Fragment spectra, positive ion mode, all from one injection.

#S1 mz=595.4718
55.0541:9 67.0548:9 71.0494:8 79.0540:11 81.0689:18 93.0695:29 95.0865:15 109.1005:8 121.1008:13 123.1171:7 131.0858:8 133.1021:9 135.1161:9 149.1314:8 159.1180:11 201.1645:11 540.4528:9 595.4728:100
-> Likely formula C39H64O5 ([M+H-H2O]+, ion C39H63O4+). (p = 0.81). Retention 1443 s.
Annotated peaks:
55.0541 = C4H7+
67.0548 = C5H7+
71.0494 = C4H7O+
79.0540 = C6H7+
81.0689 = C6H9+
93.0695 = C7H9+
109.1005 = C8H13+
121.1008 = C9H13+
123.1171 = C9H15+
131.0858 = C10H11+
135.1161 = C10H15+
149.1314 = C11H17+
201.1645 = C15H21+
540.4528 = C36H60O3+•
595.4728 = C39H63O4+ (precursor)

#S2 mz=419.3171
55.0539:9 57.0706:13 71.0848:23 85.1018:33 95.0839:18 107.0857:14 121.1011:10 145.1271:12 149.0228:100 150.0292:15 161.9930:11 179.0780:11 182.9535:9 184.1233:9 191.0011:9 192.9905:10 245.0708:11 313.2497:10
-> The ion is C26H43O4+. This scan alone may not settle the call. (p = 0.93). Retention 1436 s.
Possible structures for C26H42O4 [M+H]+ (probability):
Diisononyl phthalate, CC(C)CCCCCCOC(=O)c1ccccc1C(=O)OCCCCCCC(C)C 0.20
Octyl decyl phthalate, CCCCCCCCCCOC(=O)c1ccccc1C(=O)OCCCCCCCC 0.05
bis(2,6-dimethylheptyl) benzene-1,2-dicarboxylate, CC(C)CCCC(C)COC(=O)c1ccccc1C(=O)OCC(C)CCCC(C)C 0.03
Bis(3,5,5-trimethylhexyl) phthalate, CC(CCOC(=O)c1ccccc1C(=O)OCCC(C)CC(C)(C)C)CC(C)(C)C 0.03
Dinonyl phthalate, CCCCCCCCCOC(=O)c1ccccc1C(=O)OCCCCCCCCC 0.03
other 0.66
Annotated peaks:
55.0539 = C4H7+
57.0706 = C4H9+
71.0848 = C5H11+
85.1018 = C6H13+
107.0857 = C8H11+
121.1011 = C9H13+
149.0228 = C8H5O3+

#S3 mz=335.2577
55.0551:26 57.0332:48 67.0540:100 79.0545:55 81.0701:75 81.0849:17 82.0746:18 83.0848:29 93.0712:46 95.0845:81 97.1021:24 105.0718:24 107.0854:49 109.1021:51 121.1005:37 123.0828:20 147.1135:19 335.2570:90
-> Tentatively the lipid MG 18:3 (C21H36O4, [M+H-H2O]+). (p = 0.56). Retention 1434 s.
Annotated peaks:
57.0332 = C3H5O+
67.0540 = C5H7+
79.0545 = C6H7+
81.0701 = C6H9+
83.0848 = C6H11+
95.0845 = C7H11+
107.0854 = C8H11+
121.1005 = C9H13+
335.2570 = C21H35O3+ (precursor)

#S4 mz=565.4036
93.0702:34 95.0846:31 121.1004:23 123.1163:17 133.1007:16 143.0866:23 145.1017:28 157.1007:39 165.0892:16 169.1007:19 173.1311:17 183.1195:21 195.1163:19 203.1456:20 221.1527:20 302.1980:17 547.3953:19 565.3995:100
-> Ion formula probably C40H53O2+. Retention 1444 s.

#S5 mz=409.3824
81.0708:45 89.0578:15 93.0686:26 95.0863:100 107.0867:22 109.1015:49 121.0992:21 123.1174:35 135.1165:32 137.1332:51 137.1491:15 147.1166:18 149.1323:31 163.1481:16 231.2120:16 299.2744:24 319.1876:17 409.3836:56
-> Ion formula probably C30H49+. This scan alone may not settle the call. (p = 0.74). Retention 1440 s.
Annotated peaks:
95.0863 = C7H11+
109.1015 = C8H13+
123.1174 = C9H15+
135.1165 = C10H15+
137.1332 = C10H17+
147.1166 = C11H15+
149.1323 = C11H17+
163.1481 = C12H19+
299.2744 = C22H35+
409.3836 = C30H49+ (precursor)

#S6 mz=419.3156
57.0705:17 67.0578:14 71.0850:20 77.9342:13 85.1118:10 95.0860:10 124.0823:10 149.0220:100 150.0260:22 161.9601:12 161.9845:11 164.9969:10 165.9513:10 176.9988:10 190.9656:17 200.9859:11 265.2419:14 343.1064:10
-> Ion formula probably C26H43O4+. Much of the strong signal is not assigned to this ion. Retention 1433 s.

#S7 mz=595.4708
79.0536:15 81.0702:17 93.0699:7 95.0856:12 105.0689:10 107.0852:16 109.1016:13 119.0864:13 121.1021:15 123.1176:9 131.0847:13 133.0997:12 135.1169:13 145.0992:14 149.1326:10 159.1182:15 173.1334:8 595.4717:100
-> Ion formula probably C39H63O4+. Retention 1443 s.

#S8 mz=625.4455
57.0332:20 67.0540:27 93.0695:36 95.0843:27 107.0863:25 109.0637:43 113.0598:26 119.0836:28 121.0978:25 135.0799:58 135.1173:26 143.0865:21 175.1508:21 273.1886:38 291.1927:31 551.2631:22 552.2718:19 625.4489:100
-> Ion formula probably C39H61O6+. Retention 1436 s.

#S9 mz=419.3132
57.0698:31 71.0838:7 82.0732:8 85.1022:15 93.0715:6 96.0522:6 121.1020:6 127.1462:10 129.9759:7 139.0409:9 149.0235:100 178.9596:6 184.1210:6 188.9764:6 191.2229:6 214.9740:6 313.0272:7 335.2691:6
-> Likely formula C26H42O4 ([M+H]+, ion C26H43O4+). (p = 0.71). Retention 1435 s.
Possible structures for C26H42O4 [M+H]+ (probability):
Diisononyl phthalate, CC(C)CCCCCCOC(=O)c1ccccc1C(=O)OCCCCCCC(C)C 0.26
Octyl decyl phthalate, CCCCCCCCCCOC(=O)c1ccccc1C(=O)OCCCCCCCC 0.06
bis(4,5-dimethylheptyl) benzene-1,2-dicarboxylate, CCC(C)C(C)CCCOC(=O)c1ccccc1C(=O)OCCCC(C)C(C)CC 0.05
bis(4,5,5-trimethylhexyl) benzene-1,2-dicarboxylate, CC(CCCOC(=O)c1ccccc1C(=O)OCCCC(C)C(C)(C)C)C(C)(C)C 0.05
Dinonyl phthalate, CCCCCCCCCOC(=O)c1ccccc1C(=O)OCCCCCCCCC 0.03
other 0.55
Annotated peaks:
57.0698 = C4H9+
149.0235 = C8H5O3+

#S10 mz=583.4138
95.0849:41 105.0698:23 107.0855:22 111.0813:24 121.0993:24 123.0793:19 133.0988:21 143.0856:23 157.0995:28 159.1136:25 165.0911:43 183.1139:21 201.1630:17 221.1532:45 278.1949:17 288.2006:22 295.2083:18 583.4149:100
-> The ion is C40H55O3+. Retention 1441 s.

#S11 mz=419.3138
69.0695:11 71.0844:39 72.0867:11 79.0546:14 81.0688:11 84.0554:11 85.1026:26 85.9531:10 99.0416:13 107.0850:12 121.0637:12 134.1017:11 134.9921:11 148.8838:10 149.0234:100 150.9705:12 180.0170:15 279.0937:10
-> Likely formula C26H42O4 ([M+H]+, ion C26H43O4+). (p = 0.73). Retention 1433 s.
Annotated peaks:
69.0695 = C5H9+
79.0546 = C6H7+
81.0688 = C6H9+
107.0850 = C8H11+
121.0637 = C8H9O+
149.0234 = C8H5O3+

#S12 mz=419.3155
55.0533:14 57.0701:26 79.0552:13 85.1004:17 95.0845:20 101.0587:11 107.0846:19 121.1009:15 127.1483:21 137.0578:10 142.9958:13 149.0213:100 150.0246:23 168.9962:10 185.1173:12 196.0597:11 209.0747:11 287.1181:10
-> Ion formula probably C26H43O4+. Much of the strong signal is not assigned to this ion. Retention 1438 s.

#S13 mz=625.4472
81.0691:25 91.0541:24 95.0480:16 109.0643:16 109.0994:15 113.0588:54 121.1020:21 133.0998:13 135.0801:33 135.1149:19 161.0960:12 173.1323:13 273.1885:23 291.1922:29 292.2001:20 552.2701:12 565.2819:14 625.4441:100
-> Ion formula probably C39H61O6+. This scan alone may not settle the call. Retention 1435 s.

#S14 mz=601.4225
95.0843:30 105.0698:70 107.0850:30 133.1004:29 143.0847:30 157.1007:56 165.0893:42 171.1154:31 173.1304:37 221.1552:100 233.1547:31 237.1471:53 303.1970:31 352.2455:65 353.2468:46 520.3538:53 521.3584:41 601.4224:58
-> Ion formula probably C40H57O4+. Retention 1443 s.

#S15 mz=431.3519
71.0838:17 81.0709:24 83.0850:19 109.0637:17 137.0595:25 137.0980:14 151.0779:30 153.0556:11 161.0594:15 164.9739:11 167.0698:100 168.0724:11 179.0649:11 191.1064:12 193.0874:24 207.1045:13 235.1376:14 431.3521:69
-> Ion formula probably C28H47O3+. (p = 0.80). Retention 1443 s.
Annotated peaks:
83.0850 = C6H11+
109.0637 = C7H9O+
137.0595 = C8H9O2+
161.0594 = C10H9O2+
167.0698 = C9H11O3+
191.1064 = C12H15O2+
431.3521 = C28H47O3+ (precursor)

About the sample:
Sample origin: Nepenthes x ventrata
MS platform: Bruker Daltonics maXis series
Preparation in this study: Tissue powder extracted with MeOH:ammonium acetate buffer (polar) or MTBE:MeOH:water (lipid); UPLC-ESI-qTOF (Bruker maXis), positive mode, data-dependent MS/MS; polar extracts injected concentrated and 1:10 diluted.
Extract: polar (methanol buffer)
Method: concentrated injection, positive mode
Time: 72 h
Material: leaf blade
Treatment: fed Drosophila melanogaster
Study: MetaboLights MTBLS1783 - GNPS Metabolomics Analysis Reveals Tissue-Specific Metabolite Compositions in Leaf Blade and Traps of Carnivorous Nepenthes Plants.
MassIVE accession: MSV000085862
